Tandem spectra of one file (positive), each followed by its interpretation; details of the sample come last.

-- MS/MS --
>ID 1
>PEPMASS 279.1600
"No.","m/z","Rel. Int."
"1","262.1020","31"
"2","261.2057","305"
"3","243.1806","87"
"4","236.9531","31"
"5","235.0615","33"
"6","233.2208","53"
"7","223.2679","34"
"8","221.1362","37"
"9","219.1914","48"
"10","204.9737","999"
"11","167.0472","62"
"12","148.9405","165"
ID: Ion formula C16H23O4+; adduct and structure open. This scan alone may not settle the call. Much of the strong signal is not assigned to this ion. tR 20.5 min.

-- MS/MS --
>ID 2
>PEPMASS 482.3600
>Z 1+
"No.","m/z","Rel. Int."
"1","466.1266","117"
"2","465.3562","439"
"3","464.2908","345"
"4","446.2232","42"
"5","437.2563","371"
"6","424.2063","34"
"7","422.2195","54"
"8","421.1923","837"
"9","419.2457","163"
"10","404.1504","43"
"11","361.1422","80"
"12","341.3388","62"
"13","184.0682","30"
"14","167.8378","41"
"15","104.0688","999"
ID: Ion formula C24H53NO6P+; adduct and structure open. This scan alone may not settle the call. Much of the strong signal is not assigned to this ion. tR 20.9 min.

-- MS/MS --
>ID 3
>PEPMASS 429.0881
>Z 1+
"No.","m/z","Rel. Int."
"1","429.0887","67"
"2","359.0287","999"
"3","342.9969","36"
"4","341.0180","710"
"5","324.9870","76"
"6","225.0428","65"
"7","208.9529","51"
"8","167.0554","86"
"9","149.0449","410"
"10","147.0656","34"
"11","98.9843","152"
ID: Reads as siloxane background ion. Estimated probability 0.95. tR 19.9 min.

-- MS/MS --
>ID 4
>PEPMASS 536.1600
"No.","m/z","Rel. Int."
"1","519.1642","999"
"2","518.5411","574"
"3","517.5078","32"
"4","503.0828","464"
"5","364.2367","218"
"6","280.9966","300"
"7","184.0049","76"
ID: Reads as siloxane background ion. This scan alone may not settle the call. Estimated probability 0.80. tR 21.0 min.

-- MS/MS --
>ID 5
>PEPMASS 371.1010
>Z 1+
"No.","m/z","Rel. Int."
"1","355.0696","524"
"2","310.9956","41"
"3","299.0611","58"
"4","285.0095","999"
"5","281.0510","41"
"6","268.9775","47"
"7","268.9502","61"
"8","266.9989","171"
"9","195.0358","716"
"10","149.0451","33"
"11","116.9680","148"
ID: Reads as siloxane background ion. Estimated probability 0.95. tR 19.8 min.

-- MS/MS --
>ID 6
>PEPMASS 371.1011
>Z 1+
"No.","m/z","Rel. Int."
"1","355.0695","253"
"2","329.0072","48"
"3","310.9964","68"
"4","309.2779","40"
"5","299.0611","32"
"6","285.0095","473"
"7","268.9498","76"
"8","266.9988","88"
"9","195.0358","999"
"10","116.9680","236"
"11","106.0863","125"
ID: Reads as siloxane background ion. Estimated probability 0.95. tR 20.9 min.

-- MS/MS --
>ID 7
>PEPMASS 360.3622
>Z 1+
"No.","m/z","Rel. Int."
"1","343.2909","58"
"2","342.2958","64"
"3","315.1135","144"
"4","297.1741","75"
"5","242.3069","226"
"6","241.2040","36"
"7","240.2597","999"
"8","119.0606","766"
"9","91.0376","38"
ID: Ion formula C25H46N+; adduct and structure open. This scan alone may not settle the call. Much of the strong signal is not assigned to this ion. tR 20.4 min.

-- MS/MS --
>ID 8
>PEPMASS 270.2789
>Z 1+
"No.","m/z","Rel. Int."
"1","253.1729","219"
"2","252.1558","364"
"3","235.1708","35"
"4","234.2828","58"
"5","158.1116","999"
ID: Tentative composition C17H36NO+. This scan alone may not settle the call. Much of the strong signal is not assigned to this ion. tR 21.1 min.

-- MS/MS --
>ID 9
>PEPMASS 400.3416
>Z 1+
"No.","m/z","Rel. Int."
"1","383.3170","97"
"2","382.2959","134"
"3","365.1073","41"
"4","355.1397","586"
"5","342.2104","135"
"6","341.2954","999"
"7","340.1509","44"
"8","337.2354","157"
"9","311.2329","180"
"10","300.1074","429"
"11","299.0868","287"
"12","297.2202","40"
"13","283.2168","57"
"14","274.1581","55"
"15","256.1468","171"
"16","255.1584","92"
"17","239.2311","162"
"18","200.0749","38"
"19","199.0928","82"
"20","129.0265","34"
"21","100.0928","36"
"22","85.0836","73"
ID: Tentative composition C23H46NO4+. Much of the strong signal is not assigned to this ion. tR 20.2 min.

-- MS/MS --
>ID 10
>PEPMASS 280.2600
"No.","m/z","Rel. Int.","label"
"1","280.2634","999","precursor"
"2","265.0194","87",""
"3","263.2367","746","C18H31O+ (NH3 lost)"
"4","245.2262","507","C18H29+ (H2O + NH3 lost)"
"5","221.2265","25",""
"6","198.1846","52","C12H24NO+ (C6H10 lost)"
"7","196.1693","25",""
"8","189.1640","27",""
"9","184.1698","45","C11H22NO+ (C7H12 lost)"
"10","182.1547","24",""
"11","179.1796","60","C13H23+ (C5H11NO lost)"
"12","175.1478","46",""
"13","170.1537","34","C10H20NO+ (C8H14 lost)"
"14","165.1636","67","C12H21+ (C6H13NO lost)"
"15","163.1482","47","C12H19+ (C6H15NO lost)"
"16","161.1325","52",""
"17","156.1381","35","C9H18NO+ (C9H16 lost)"
"18","151.1481","51","C11H19+ (C7H15NO lost)"
"19","149.1323","63","C11H17+ (C7H17NO lost)"
"20","147.1168","34","C11H15+ (C7H19NO lost)"
"21","142.1227","43","C8H16NO+ (C10H18 lost)"
"22","137.1321","45","C10H17+ (C8H17NO lost)"
"23","135.1169","46","C10H15+ (C8H19NO lost)"
"24","133.1008","40","C10H13+ (C8H21NO lost)"
"25","128.1070","71","C7H14NO+ (C11H20 lost)"
"26","123.1169","66","C9H15+ (C9H19NO lost)"
"27","121.1013","39","C9H13+ (C9H21NO lost)"
"28","119.0854","25",""
"29","114.0915","53","C6H12NO+ (C12H22 lost)"
"30","109.1012","101","C8H13+ (C10H21NO lost)"
"31","100.0759","30","C5H10NO+ (C13H24 lost)"
"32","97.1012","34","C7H13+ (C11H21NO lost)"
"33","95.0856","99","C7H11+ (C11H23NO lost)"
ID: Tentative composition C18H34NO+. Estimated probability 0.76. tR 19.8 min.

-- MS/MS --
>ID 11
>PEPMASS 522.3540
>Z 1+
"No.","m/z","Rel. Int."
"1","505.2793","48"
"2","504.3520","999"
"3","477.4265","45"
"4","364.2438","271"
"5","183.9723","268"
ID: Ion formula C26H53NO7P+; adduct and structure open. This scan alone may not settle the call. Much of the strong signal is not assigned to this ion. tR 20.4 min.

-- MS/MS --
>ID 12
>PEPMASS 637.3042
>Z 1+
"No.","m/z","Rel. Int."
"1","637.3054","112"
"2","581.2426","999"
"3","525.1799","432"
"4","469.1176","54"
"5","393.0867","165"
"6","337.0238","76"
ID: Neutral losses: C4H8 to 581.2426. Candidate ion formulas, none certain: C27H50NaO15+ (score 0.40, explains 100%). tR 21.2 min.

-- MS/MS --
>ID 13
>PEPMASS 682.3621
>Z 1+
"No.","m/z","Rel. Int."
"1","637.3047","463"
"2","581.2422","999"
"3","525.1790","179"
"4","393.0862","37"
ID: Neutral losses: C2H7N to 637.3047. Candidate ion formulas, none certain: C31H56NO15+ (score 0.74, explains 100%). Assuming C31H56NO15+: fragment formulas: 637.3047 C29H49O15+, 581.2422 C25H41O15+, 525.1790 C21H33O15+. tR 21.2 min.

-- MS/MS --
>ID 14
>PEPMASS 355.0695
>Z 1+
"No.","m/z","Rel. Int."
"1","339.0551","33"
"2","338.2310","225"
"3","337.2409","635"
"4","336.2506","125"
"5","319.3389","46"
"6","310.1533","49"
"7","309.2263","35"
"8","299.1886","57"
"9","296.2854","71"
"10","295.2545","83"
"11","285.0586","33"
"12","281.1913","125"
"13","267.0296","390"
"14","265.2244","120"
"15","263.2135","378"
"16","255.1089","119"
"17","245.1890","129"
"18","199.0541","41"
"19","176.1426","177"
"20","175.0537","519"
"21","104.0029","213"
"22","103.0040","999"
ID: Reads as siloxane background ion. This scan alone may not settle the call. Estimated probability 0.93. tR 21.1 min.

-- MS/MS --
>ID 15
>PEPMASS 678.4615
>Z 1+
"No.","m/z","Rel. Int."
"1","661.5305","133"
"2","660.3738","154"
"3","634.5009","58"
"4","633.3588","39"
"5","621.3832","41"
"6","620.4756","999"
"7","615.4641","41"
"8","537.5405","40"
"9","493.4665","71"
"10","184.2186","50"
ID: Candidate ion formulas, none certain: C35H70NO7P2+ (score 0.17, explains 42%). tR 21.0 min.

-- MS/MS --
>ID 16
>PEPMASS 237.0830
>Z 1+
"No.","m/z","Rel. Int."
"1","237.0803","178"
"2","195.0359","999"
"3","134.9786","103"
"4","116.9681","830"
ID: Likely calcium adduct ion: CaC8H21O3S+. Estimated probability 0.93. tR 20.8 min.

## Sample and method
Organism or sample type: Mus musculus
Acquired on: LTQ Orbitrap Velos
Study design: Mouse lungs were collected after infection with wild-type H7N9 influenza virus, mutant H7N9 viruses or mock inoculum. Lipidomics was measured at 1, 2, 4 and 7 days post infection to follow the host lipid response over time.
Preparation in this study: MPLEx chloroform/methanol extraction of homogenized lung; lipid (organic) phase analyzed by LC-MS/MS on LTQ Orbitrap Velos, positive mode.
This injection: time: 1 days; material: lung; method: lipidomics LC-MS/MS positive mode, LTQ Orbitrap Velos
Study: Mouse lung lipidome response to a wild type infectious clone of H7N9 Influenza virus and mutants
